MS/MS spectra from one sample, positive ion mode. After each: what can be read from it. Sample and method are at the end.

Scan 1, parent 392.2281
[149.023, 100](C8H5O3+) [150.027, 31] [71.086, 15](C5H11+) [167.034, 13](C8H7O4+) [88.112, 9] [57.070, 9](C4H9+) [101.060, 7](C5H9O2+) [266.929, 6]
[255.304, 6] [229.937, 5]
Interpretation: Tentative composition C18H34NO8+. The call may need more than this one scan. The spectrum may be mixed. Elutes at 10.0 min. Collision energy 30.

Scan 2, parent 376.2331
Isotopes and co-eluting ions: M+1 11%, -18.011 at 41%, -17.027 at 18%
[88.112, 100](C5H14N+) [99.044, 67](C5H7O2+) [83.944, 40] [211.956, 39]
Interpretation: Tentative composition C18H34NO7+. This scan alone may not settle the call. Elutes at 10.0 min. Collision energy 30.

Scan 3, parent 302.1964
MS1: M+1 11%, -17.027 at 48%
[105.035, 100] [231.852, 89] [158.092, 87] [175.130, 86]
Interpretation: Tentative composition C15H28NO5+. This scan alone may not settle the call. Some main peaks are unassigned, so the spectrum may be mixed. Elutes at 10.0 min. Collision energy 30.

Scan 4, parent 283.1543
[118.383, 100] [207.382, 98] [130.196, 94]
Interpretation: Tentative composition C15H23O5+. This scan alone may not settle the call. Some main peaks are unassigned, so the spectrum may be mixed. The spectrum may be mixed. Elutes at 10.0 min. Collision energy 30.

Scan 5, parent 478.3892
[88.112, 100](C5H14N+) [99.044, 21](C5H7O2+) [197.716, 19] [78.493, 17] [155.646, 16]
Interpretation: Tentative composition C29H52NO4+. The spectrum may be mixed. Elutes at 10.0 min. Collision energy 30.

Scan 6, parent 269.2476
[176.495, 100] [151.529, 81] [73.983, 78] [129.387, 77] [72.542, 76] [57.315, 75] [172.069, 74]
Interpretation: Tentative composition C17H33O2+. This scan alone may not settle the call. Some main peaks are unassigned, so the spectrum may be mixed. The spectrum may be mixed. Elutes at 10.0 min. Collision energy 30.

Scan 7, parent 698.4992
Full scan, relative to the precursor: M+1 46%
[119.085, 100](C9H11+) [129.054, 6](C6H9O3+)
Interpretation: Tentative composition C42H68NO7+. Elutes at 10.0 min. Collision energy 30.

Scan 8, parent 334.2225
[97.065, 100](C6H9O+) [113.060, 75](C6H9O2+) [101.059, 70](C5H9O2+) [111.080, 60](C7H11O+) [109.065, 57](C7H9O+) [302.724, 51] [232.950, 50] [59.049, 47](C3H7O+)
[257.813, 46] [179.080, 44]
Interpretation: Tentative composition C16H32NO6+. This scan alone may not settle the call. The spectrum may be mixed. Elutes at 10.0 min. Collision energy 30.

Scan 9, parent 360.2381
[88.112, 100](C5H14N+) [192.101, 79](C11H14NO2+) [240.796, 68] [254.848, 65]
Interpretation: Tentative composition C18H34NO6+. The spectrum may be mixed. Elutes at 10.0 min. Collision energy 30.

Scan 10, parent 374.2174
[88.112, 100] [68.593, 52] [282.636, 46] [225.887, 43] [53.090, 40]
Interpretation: Tentative composition C18H32NO7+. This scan alone may not settle the call. Some main peaks are unassigned, so the spectrum may be mixed. The spectrum may be mixed. Elutes at 10.0 min. Collision energy 30.

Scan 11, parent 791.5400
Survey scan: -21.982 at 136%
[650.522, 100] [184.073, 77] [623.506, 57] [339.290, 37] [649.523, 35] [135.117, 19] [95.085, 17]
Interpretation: Tentative composition C45H77NO8P+. What was isolated is the M+1 isotope of that ion. Elutes at 10.0 min. Collision energy 30.

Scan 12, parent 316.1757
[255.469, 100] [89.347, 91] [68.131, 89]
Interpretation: Tentative composition C15H26NO6+. This scan alone may not settle the call. Some main peaks are unassigned, so the spectrum may be mixed. The spectrum may be mixed. Elutes at 10.0 min. Collision energy 30.

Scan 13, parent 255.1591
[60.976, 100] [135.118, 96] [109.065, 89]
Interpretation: Ion formula C14H23O4+; adduct and structure open. This scan alone may not settle the call. The spectrum may be mixed. Elutes at 10.0 min. Collision energy 30.

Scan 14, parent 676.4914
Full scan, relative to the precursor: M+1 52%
[535.473, 100](C34H63O4+) [184.072, 23](C9H12O4+•) [170.505, 19] [147.307, 18] [307.445, 18] [396.630, 17] [386.626, 15] [390.693, 15]
[80.755, 14]
Interpretation: Ion formula C36H71NO8P+; adduct and structure open. Elutes at 10.0 min. Collision energy 30.

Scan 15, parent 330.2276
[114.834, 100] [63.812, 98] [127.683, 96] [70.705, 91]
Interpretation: Tentative composition C17H32NO5+. This scan alone may not settle the call. Some main peaks are unassigned, so the spectrum may be mixed. The spectrum may be mixed. Elutes at 10.0 min. Collision energy 30.

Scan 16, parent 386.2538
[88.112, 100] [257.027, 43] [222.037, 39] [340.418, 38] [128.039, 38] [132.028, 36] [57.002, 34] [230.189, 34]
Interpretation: Tentative composition C20H36NO6+. This scan alone may not settle the call. Some main peaks are unassigned, so the spectrum may be mixed. The spectrum may be mixed. Elutes at 10.0 min. Collision energy 30.

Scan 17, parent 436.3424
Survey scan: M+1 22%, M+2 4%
[149.023, 100](C8H5O3+) [167.033, 29](C8H7O4+) [242.421, 25] [50.091, 22] [63.823, 22] [234.361, 22] [107.343, 21]
Interpretation: Ion C26H46NO4+, likely [M+NH4]+ of C26H42O4; structure open. Class: Benzene and substituted derivatives. Elutes at 10.0 min. Collision energy 30.
Chance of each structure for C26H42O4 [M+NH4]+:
- Dinonyl phthalate, CCCCCCCCCOC(=O)c1ccccc1C(=O)OCCCCCCCCC (0.10)
- bis(2-ethylheptyl) benzene-1,2-dicarboxylate, CCCCCC(CC)COC(=O)c1ccccc1C(=O)OCC(CC)CCCCC (0.05)
- Di(2,6-dimethyl-4-heptyl) phthalate, CC(C)CC(CC(C)C)OC(=O)c1ccccc1C(=O)OC(CC(C)C)CC(C)C (0.05)
- dinonan-2-yl benzene-1,3-dicarboxylate, CCCCCCCC(C)OC(=O)c1cccc(C(=O)OC(C)CCCCCCC)c1 (0.04)
- not listed (0.76)

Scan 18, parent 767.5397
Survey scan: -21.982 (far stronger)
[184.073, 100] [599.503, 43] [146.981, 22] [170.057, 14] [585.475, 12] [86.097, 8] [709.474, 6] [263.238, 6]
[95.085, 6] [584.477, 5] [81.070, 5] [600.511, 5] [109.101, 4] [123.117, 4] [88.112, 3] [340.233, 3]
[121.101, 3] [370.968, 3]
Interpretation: Tentative composition C41H78NNaO8P+. Class: Glycerophospholipids. What was isolated is the M+1 isotope of that ion. Elutes at 10.0 min. Collision energy 30.

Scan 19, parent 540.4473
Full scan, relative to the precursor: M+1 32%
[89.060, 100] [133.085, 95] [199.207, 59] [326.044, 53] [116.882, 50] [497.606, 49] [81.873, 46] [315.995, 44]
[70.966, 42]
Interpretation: Ion formula C28H62NO8+; adduct and structure open. This scan alone may not settle the call. Some main peaks are unassigned, so the spectrum may be mixed. Elutes at 10.0 min. Collision energy 30.

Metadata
Organism: Caenorhabditis elegans
Acquired on: Thermo Orbitrap ID-X Tribrid
Material: whole worms (day 1 adults)
Time: day 1 adult
Medium: NGM plates with OP50, 51 mM NaCl
Method: positive mode lipidomics, C18
Genotype: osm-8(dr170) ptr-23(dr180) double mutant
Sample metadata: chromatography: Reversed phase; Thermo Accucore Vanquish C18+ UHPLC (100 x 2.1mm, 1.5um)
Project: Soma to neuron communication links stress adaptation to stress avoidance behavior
